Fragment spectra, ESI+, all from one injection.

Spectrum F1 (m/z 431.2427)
(431.2444,9%) (256.2135,11%) (255.2092,100%)[C19H27+ (loss of C6H8O6)] (213.1625,7%)[C16H21+]
(199.1500,13%) (193.1197,9%)[C12H17O2+] (173.1307,7%)[C13H17+] (161.1313,50%)[C12H17+]
(159.1151,19%)[C12H15+] (147.1163,30%)[C11H15+] (146.1035,8%) (145.1010,43%)
(133.0994,12%)[C10H13+] (121.0995,7%)[C9H13+] (119.0840,8%)[C9H11+] (107.0848,9%)[C8H11+]
(105.0682,6%)[C8H9+] (95.0841,10%)[C7H11+]
ID: Likely Androsterone glucuronide, CC12CCC3C(CCC4CC(OC5OC(C(=O)O)C(O)C(O)C5O)CCC43C)C1CCC2=O or a close isomer (C25H38O8, [M+H-2H2O]+). Confidence 0.81. Elutes at 4.8 min.
Possible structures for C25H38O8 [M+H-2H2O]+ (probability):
- 0.81 Androsterone glucuronide, CC12CCC3C(CCC4CC(OC5OC(C(=O)O)C(O)C(O)C5O)CCC43C)C1CCC2=O
- 0.06 5alpha-dihydrotestosterone 17-O-(beta-glucuronate), CC12CCC(=O)CC1CCC1C2CCC2(C)C(OC3OC(C(=O)O)C(O)C(O)C3O)CCC12
- 0.13 none of these

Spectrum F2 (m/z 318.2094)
(189.1608,3%) (181.1572,5%)[C12H21O+ (loss of C4H11NO2S)] (165.1613,3%) (163.1461,10%)[C12H19+ (loss of C4H13NO3S)]
(133.1003,3%) (121.0992,6%)[C9H13+ (loss of C7H19NO3S)] (119.0859,4%) (109.1004,11%)[C8H13+]
(99.0417,4%) (95.0841,13%)[C7H11+] (94.0306,19%)[C2H8NOS+] (93.0693,5%)[C7H9+]
(83.0849,5%)[C6H11+] (81.0685,8%)[C6H9+] (79.0026,10%) (78.0082,4%)
(77.0046,100%)[C2H5OS+] (69.0697,3%)
ID: Ion C16H32NO3S+, likely [M+H]+ of C16H31NO3S; structure open. Confidence 0.77. Elutes at 4.8 min.

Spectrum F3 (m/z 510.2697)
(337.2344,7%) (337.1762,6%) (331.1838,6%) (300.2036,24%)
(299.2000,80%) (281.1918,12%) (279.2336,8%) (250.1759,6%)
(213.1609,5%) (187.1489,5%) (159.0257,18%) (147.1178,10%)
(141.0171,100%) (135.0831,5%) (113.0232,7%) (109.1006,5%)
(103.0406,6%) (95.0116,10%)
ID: Best ion formula, uncertain: C26H40NO9+. Another ion of the same compound would help confirm this. Elutes at 4.9 min.

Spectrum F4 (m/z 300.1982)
(164.1497,11%) (163.1476,91%)[C12H19+ (loss of C4H11NO2S)] (161.1310,11%)[C12H17+ (loss of C4H13NO2S)] (149.0964,17%)
(145.0991,11%)[C11H13+ (loss of C5H17NO2S)] (139.0752,14%) (135.0768,18%) (131.0833,14%)
(123.1166,11%)[C9H15+ (loss of C7H15NO2S)] (121.1000,58%)[C9H13+ (loss of C7H17NO2S)] (121.0620,31%) (109.1001,18%)[C8H13+ (loss of C8H17NO2S)]
(107.0851,70%)[C8H11+ (loss of C8H19NO2S)] (95.0847,23%)[C7H11+] (93.0689,100%)[C7H9+] (91.0539,23%)[C7H7+]
(81.0688,13%)[C6H9+] (79.0538,53%)[C6H7+]
ID: Best ion formula, uncertain: C16H30NO2S+. Confidence 0.65. Elutes at 5.1 min.

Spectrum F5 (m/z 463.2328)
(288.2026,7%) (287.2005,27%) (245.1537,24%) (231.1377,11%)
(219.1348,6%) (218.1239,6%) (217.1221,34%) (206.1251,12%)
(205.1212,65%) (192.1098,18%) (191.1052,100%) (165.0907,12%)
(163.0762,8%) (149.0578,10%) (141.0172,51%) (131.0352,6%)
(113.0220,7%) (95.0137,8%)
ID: Precursor loses C6H8O6 to 287.2005. By mass alone: 141.0172 C6H5O4+, 113.0220 C5H5O3+. Elutes at 5.3 min.

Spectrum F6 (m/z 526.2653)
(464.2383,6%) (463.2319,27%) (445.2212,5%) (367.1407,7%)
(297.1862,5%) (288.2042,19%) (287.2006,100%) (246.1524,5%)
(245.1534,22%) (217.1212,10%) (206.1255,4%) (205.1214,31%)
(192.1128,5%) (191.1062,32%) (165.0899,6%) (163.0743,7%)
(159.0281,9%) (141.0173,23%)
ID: By mass alone: 165.0899 C10H13O2+, 141.0173 C6H5O4+. Elutes at 5.4 min.

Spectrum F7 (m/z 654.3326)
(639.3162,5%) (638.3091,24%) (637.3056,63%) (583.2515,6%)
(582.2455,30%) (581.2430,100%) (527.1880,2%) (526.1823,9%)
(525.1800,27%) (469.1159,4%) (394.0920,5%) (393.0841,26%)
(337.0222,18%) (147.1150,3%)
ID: Unknown. Elutes at 8.1 min.

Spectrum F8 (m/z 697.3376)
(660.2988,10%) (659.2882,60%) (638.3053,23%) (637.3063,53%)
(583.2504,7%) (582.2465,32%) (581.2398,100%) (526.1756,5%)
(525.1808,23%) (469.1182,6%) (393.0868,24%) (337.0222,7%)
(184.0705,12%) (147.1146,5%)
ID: Unassigned. Elutes at 8.1 min.

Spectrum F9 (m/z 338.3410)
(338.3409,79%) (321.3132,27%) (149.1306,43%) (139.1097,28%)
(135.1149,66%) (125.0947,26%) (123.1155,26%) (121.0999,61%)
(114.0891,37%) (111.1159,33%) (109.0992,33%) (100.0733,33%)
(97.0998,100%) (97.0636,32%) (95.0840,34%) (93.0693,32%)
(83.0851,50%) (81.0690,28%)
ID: Precursor loses NH3 to 321.3132. Candidate ion formulas, none certain: C22H44NO+ (score 0.90, explains 78%). The first would be C22H43NO as [M+H]+. Under C22H44NO+: fragment formulas: 321.3132 C22H41O+, 149.1306 C11H17+, 139.1097 C9H15O+, 135.1149 C10H15+, 125.0947 C8H13O+, 123.1155 C9H15+, 121.0999 C9H13+, 111.1159 C8H15+, 109.0992 C8H13+, 97.0998 C7H13+, 97.0636 C6H9O+, 95.0840 C7H11+, 93.0693 C7H9+, 83.0851 C6H11+, 81.0690 C6H9+. Elutes at 9.1 min.

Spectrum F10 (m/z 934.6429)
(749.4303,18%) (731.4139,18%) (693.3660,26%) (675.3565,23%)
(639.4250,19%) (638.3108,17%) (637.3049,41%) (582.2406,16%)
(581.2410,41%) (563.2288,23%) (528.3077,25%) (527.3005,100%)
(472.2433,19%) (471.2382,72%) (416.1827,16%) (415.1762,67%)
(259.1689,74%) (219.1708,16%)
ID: Best ion formula, uncertain: C56H88NO10+. This scan alone may not settle the call. Elutes at 9.4 min.

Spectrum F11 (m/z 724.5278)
(584.5059,6%) (583.5134,6%)[C36H72O3P+ (loss of C5H3NO4)] (365.2640,6%) (364.2626,22%)
(363.2751,8%) (362.2762,16%) (361.2736,100%)[C26H35N+•] (279.2696,14%)
(269.2272,5%) (267.1188,5%) (266.2879,11%) (203.1783,10%)[C15H23+]
(181.0833,5%)[C10H13O3+] (129.0535,8%)[C6H9O3+] (119.0842,5%)[C9H11+] (107.0827,7%)
(95.0842,4%)[C7H11+] (93.0694,6%)[C7H9+]
ID: Tentatively the lipid PE O-36:5 (C41H74NO7P, [M+H]+). Confidence 0.53. Elutes at 9.6 min.

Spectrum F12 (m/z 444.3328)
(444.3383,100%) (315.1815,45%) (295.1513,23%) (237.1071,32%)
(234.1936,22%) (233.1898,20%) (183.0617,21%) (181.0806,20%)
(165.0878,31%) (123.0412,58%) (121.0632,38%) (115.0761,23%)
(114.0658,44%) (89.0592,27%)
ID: The ion is C24H46NO6+. This scan alone may not settle the call. Elutes at 9.9 min.

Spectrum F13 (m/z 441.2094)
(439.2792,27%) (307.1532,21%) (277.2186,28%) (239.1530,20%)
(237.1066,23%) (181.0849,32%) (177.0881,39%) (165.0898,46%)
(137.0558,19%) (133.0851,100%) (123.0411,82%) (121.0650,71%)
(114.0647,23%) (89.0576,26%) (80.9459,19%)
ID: By mass alone: 133.0851 C6H13O3+, 114.0647 C4H8N3O+. Often a marker: 133.0851 (polyethylene glycol unit); isomers are possible. Elutes at 10.4 min.

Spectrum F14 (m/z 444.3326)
(444.3385,97%) (315.1754,48%) (277.2105,21%) (233.1882,64%)[C16H25O+]
(197.0799,26%)[C10H13O4+] (177.1123,24%) (165.0891,38%)[C10H13O2+] (147.0774,59%)
(133.0879,24%) (125.0953,25%)[C8H13O+] (123.0784,47%)[C8H11O+] (121.0642,100%)[C8H9O+]
(114.0643,21%) (95.0852,23%)[C7H11+] (89.0607,40%)
ID: The ion is C24H46NO6+. This scan alone may not settle the call. Confidence 0.91. Elutes at 10.4 min.

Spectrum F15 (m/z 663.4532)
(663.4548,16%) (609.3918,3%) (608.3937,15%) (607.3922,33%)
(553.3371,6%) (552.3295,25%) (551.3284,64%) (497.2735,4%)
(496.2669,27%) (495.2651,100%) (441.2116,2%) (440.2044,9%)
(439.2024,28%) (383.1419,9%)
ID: Best ion formula, uncertain: C42H64O4P+. Another ion of the same compound would help confirm this. Elutes at 10.9 min.

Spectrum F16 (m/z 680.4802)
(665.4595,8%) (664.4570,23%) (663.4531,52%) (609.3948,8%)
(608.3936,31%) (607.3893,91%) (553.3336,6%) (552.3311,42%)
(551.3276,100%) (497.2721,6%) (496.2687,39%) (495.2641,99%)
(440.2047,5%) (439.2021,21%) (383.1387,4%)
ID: Best ion formula, uncertain: C42H67NO4P+. This scan alone may not settle the call. Elutes at 10.9 min.

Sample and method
Sample origin: Homo sapiens
Instrument: maXis
Treatment: flash freeze
Material: urine
Study: Urine Storage Study 5.16.22
MassIVE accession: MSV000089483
